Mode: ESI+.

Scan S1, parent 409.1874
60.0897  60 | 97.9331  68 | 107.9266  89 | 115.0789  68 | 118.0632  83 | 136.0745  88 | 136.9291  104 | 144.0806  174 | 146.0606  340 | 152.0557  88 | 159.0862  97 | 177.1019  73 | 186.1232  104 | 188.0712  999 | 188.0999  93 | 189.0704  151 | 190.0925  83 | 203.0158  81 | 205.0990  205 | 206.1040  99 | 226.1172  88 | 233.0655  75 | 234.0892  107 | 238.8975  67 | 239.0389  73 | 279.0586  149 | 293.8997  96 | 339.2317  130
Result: C22H25N4O4+; most likely C22H24N4O4 as [M+H]+. No structure assigned. Confidence 0.90. Retention time: 1.6 min.
Annotated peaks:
- m/z 144.0806 C10H10N+
- m/z 146.0606 C9H8NO+
- m/z 177.1019 C10H13N2O+
- m/z 186.1232 C8H16N3O2+
- m/z 188.0712 C11H10NO2+
- m/z 189.0704 C15H9+
- m/z 226.1172 C10H16N3O3+
- m/z 233.0655 C10H9N4O3+

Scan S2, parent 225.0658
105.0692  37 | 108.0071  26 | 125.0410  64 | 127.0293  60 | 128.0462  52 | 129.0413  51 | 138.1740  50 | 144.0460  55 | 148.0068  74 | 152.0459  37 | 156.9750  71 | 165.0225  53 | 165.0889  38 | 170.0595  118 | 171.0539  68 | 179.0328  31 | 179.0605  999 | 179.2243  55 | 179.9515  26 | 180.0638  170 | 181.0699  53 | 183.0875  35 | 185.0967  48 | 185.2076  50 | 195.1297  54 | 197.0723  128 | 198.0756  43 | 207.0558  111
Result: Tentatively phenazine-1-carboxylic acid, O=C(O)c1cccc2nc3ccccc3nc12 (C13H8N2O2, [M+H]+). Confidence 0.61. Retention time: 3.8 min.
Annotated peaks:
- m/z 170.0595 C11H8NO+ (loss of C2HNO)
- m/z 179.0605 C12H7N2+ (loss of CH2O2)
- m/z 207.0558 C13H7N2O+ (loss of H2O)
Chance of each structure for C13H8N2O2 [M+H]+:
- phenazine-1-carboxylic acid, O=C(O)c1cccc2nc3ccccc3nc12 61%
- other 39%

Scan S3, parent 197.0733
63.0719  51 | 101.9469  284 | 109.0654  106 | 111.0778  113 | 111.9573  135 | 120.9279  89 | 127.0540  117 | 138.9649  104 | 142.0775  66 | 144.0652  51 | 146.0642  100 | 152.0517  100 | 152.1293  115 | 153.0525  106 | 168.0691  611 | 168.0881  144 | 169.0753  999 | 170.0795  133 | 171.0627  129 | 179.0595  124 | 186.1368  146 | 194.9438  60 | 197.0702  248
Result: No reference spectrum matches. No formula scored well. By mass alone: 109.0654 C7H9O+. Retention time: 4.0 min.

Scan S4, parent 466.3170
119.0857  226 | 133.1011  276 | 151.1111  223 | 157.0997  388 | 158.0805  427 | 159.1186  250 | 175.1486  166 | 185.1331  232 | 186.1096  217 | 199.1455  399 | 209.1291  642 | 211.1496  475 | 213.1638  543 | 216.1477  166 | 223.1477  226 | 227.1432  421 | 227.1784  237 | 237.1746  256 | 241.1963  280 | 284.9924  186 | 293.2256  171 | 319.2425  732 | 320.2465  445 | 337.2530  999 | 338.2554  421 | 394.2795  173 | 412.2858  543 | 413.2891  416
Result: Likely glycocholic acid, CC(CCC(=O)NCC(=O)O)C1CCC2C3C(O)CC4CC(O)CCC4(C)C3CC(O)C12C (C26H43NO6, [M+H]+). Confidence 0.77. Retention time: 4.5 min.
Annotated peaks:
- m/z 119.0857 C9H11+
- m/z 133.1011 C10H13+
- m/z 151.1111 C10H15O+
- m/z 158.0805 C7H12NO3+
- m/z 175.1486 C13H19+
- m/z 185.1331 C14H17+
- m/z 213.1638 C16H21+
- m/z 223.1477 C17H19+
- m/z 227.1432 C16H19O+
- m/z 227.1784 C17H23+
- m/z 241.1963 C18H25+
- m/z 319.2425 C24H31+
- m/z 337.2530 C24H33O+
- m/z 412.2858 C26H38NO3+ (loss of 3 H2O)
- m/z 413.2891 C23H41O6+ (loss of C3H3N)
Chance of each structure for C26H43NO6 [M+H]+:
- glycocholic acid, CC(CCC(=O)NCC(=O)O)C1CCC2C3C(O)CC4CC(O)CCC4(C)C3CC(O)C12C 77%
- CC(CCC(=O)NCC(=O)O)C1CCC2C3(O)CCC4CC(O)CCC4(C)C3CC(O)C12C 9%
- other 14%

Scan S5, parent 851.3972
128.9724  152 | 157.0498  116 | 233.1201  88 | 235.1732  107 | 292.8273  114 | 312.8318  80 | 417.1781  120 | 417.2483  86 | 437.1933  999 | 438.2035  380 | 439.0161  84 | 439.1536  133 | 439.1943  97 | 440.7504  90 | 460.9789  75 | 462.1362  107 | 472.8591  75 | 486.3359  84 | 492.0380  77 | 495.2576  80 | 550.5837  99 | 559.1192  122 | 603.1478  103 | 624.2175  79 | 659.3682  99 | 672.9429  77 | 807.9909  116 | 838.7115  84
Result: Ion formula probably C48H60NaO12+. A better scan would help confirm this. Confidence 0.73. Retention time: 5.4 min.
Annotated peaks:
- m/z 157.0498 C7H9O4+
- m/z 417.2483 C21H37O8+

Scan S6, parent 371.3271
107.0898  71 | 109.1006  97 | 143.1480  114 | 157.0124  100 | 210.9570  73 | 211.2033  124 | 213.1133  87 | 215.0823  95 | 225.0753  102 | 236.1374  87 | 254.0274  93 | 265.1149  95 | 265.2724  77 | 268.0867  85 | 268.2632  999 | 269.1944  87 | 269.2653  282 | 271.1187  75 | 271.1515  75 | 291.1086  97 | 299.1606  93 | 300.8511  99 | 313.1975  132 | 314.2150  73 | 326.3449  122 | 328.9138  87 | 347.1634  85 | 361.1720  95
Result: Ion formula probably C21H43N2O3+. Confidence 0.81. Retention time: 5.7 min.
Annotated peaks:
- m/z 109.1006 C8H13+
- m/z 268.2632 C17H34NO+

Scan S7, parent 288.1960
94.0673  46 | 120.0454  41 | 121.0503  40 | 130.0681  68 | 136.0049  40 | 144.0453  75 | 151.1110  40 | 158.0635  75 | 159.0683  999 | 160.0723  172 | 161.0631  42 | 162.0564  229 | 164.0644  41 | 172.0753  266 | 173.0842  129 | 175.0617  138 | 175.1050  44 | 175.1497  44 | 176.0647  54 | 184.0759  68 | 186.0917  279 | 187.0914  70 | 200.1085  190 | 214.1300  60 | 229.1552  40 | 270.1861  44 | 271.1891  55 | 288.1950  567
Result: The ion is C18H26NO2+. A better scan would help confirm this. Confidence 0.93. Retention time: 5.9 min.
Annotated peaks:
- m/z 144.0453 C9H6NO+
- m/z 151.1110 C10H15O+
- m/z 159.0683 C10H9NO+•
- m/z 172.0753 C11H10NO+
- m/z 173.0842 C11H11NO+•
- m/z 175.0617 C10H9NO2+•
- m/z 186.0917 C12H12NO+
- m/z 270.1861 C18H24NO+ (loss of H2O)
- m/z 288.1950 precursor

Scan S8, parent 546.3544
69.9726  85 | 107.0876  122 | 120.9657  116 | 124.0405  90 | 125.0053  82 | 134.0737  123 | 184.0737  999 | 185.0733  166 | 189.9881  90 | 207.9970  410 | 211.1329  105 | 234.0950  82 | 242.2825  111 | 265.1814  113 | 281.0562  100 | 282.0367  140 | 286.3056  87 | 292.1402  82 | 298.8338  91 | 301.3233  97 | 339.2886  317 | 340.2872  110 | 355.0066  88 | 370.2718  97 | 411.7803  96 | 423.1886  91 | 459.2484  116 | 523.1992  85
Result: Ion formula probably C28H53NO7P+. Confidence 0.60. Retention time: 6.3 min.
Annotated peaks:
- m/z 184.0737 C5H15NO4P+
- m/z 211.1329 C12H19O3+
- m/z 242.2825 C16H36N+
- m/z 281.0562 C13H14O5P+
- m/z 339.2886 C21H39O3+
- m/z 370.2718 C17H41NO5P+
- m/z 459.2484 C23H40O7P+ (loss of C5H13N)

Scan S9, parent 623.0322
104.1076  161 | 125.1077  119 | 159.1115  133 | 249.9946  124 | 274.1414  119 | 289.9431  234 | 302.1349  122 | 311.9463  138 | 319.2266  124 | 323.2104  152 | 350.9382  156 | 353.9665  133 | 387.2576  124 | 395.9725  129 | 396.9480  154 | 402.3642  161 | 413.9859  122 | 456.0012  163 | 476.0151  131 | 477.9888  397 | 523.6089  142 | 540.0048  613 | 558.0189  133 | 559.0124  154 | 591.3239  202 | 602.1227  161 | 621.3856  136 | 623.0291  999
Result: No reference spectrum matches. No formula scored well. By mass alone: 125.1077 C7H13N2+, 104.1076 C5H14NO+. Commonly read as 104.1076 (choline), though other structures fit. Retention time: 6.9 min.

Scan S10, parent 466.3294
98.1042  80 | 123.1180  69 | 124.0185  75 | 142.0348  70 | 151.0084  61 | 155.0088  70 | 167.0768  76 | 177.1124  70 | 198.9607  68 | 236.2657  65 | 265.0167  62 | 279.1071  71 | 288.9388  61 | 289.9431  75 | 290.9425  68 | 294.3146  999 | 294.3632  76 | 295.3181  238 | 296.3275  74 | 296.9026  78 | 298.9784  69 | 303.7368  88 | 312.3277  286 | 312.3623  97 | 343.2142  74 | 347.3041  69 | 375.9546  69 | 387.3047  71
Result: Likely the lipid LPE O-18:1 (C23H48NO6P, [M+H]+). Confidence 0.75. Retention time: 7.1 min.
Annotated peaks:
- m/z 294.3146 C20H40N+
- m/z 312.3277 C20H42NO+
- m/z 312.3623 C21H46N+

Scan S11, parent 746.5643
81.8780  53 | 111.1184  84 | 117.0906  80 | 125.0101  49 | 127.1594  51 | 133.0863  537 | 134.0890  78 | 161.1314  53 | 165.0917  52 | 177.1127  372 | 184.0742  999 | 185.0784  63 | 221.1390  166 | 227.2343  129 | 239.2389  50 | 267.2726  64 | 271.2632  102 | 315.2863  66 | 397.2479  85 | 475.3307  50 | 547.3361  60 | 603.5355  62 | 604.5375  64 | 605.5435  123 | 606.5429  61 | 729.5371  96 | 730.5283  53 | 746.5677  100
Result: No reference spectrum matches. No formula scored well. Mass differences fit C2H8NO4P to 605.5435. By mass alone: 165.0917 C10H13O2+, 133.0863 C6H13O3+. Commonly read as 133.0863 (polyethylene glycol unit), though other structures fit. Retention time: 7.2 min.

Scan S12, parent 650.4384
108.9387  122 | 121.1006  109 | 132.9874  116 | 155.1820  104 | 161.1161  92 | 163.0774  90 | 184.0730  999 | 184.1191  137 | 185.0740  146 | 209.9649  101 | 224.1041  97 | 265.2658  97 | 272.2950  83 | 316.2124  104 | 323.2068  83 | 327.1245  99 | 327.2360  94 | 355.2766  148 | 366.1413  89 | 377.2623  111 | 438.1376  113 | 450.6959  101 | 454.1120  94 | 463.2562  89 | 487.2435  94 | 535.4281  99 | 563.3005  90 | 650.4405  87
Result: Likely the lipid PC 25:1;O (C33H64NO9P, [M+H]+). Confidence 0.75. Retention time: 7.4 min.
Annotated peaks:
- m/z 121.1006 C9H13+
- m/z 161.1161 C8H17O3+
- m/z 184.0730 C5H15NO4P+
- m/z 224.1041 C8H19NO4P+
- m/z 272.2950 C17H38NO+
- m/z 316.2124 C16H30NO5+
- m/z 650.4405 precursor

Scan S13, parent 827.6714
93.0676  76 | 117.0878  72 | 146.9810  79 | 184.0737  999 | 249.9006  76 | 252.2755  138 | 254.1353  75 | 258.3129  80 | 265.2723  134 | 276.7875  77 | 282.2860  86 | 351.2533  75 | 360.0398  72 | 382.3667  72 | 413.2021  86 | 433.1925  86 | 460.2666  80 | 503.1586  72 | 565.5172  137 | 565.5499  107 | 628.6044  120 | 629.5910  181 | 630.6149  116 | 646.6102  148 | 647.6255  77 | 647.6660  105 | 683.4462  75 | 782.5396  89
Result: Tentatively the lipid PC O-40:3 (C48H92NO7P, [M+H]+). What was isolated is the M+1 isotope of that ion. Confidence 0.57. Retention time: 7.7 min.

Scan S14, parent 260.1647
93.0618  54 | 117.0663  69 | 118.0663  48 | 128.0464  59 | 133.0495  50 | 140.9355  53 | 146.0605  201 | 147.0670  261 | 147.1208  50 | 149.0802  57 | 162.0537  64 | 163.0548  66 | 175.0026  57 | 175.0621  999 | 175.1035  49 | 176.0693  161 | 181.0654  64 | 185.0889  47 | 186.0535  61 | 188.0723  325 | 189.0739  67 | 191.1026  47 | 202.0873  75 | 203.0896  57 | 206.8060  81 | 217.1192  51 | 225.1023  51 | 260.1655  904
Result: Likely 2-heptyl-3-hydroxy-4(1H)-Quinolone, CCCCCCCc1nc2ccccc2c(O)c1O or a close isomer (C16H21NO2, [M+H]+). Confidence 0.75. Retention time: 8.4 min.
Annotated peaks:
- m/z 146.0605 C9H8NO+
- m/z 147.0670 C9H9NO+•
- m/z 162.0537 C9H8NO2+ (loss of C7H14)
- m/z 175.0621 C10H9NO2+•
- m/z 176.0693 C10H10NO2+ (loss of C6H12)
- m/z 202.0873 C12H12NO2+ (loss of C4H10)
- m/z 260.1655 precursor
Chance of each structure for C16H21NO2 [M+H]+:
- 2-heptyl-3-hydroxy-4(1H)-Quinolone, CCCCCCCc1nc2ccccc2c(O)c1O 43%
- other 57%

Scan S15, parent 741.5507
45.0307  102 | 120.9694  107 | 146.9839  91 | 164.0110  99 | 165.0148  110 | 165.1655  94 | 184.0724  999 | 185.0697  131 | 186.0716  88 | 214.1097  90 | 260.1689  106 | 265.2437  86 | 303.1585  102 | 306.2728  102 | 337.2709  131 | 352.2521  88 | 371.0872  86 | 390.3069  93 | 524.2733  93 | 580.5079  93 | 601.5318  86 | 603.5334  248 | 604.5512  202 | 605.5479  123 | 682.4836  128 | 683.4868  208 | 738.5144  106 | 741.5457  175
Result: Ion formula probably C41H78N2O7P+. A better scan would help confirm this. Confidence 0.70. Retention time: 8.5 min.
Annotated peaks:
- m/z 120.9694 C2H2O4P+
- m/z 146.9839 C4H4O4P+
- m/z 164.0110 C4H7NO4P+
- m/z 184.0724 C5H15NO4P+
- m/z 185.0697 C11H9N2O+
- m/z 303.1585 C18H23O4+
- m/z 682.4836 C38H69NO7P+ (loss of C3H9N)
- m/z 683.4868 C38H70NO7P+•
- m/z 741.5457 precursor

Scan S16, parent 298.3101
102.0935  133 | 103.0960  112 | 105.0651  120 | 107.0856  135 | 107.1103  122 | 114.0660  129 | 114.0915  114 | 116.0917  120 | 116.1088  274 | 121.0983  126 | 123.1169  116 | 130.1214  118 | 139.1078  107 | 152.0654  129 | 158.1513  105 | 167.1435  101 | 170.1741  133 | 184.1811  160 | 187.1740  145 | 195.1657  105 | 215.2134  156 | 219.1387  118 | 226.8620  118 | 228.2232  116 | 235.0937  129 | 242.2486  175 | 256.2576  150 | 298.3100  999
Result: Ion formula probably C19H40NO+. Some main peaks are unassigned, so the spectrum may be mixed. Retention time: 8.6 min.

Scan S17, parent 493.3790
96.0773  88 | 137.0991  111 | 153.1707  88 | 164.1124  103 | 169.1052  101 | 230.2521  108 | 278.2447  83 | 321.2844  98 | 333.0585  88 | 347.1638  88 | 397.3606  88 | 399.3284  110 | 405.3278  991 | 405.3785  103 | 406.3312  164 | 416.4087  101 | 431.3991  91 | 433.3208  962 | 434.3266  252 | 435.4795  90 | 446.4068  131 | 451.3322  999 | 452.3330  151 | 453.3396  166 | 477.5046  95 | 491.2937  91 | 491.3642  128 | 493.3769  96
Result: Ion formula probably C32H49N2O2+. Confidence 0.58. Retention time: 9.4 min.
Annotated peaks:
- m/z 405.3278 C28H41N2+ (loss of C4H8O2)
- m/z 433.3208 C29H41N2O+ (loss of C3H8O)
- m/z 451.3322 C29H43N2O2+ (loss of C3H6)
- m/z 493.3769 precursor

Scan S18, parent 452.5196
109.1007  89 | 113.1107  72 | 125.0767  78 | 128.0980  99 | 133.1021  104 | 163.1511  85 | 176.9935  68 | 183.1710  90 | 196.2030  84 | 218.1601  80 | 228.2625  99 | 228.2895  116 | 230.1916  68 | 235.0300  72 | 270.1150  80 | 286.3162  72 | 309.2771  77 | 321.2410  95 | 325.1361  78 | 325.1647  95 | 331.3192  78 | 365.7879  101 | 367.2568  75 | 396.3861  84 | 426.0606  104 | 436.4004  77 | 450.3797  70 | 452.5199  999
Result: Ion formula probably C31H66N+. A better scan would help confirm this. Retention time: 9.5 min.

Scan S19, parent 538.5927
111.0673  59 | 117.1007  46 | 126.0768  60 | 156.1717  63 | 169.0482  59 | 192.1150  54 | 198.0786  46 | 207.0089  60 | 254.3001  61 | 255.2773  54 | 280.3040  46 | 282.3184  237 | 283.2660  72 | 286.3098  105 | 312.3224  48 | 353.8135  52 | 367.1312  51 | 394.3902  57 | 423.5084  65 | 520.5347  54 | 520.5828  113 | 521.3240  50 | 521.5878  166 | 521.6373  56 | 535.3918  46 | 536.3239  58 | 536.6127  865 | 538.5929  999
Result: Ion formula probably C36H76NO+. Retention time: 9.5 min.

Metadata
Organism listed for the study: Pseudomonas aeruginosa group
Mass spectrometer: maXis
Study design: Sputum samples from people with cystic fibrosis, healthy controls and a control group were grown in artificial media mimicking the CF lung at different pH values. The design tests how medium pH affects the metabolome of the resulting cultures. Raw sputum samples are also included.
Health: cystic fibrosis
Setting: pH 5.5
Material: sputum culture in artificial CF medium
Study: WinCF pH Experiments
Tags: cystic fibrosis
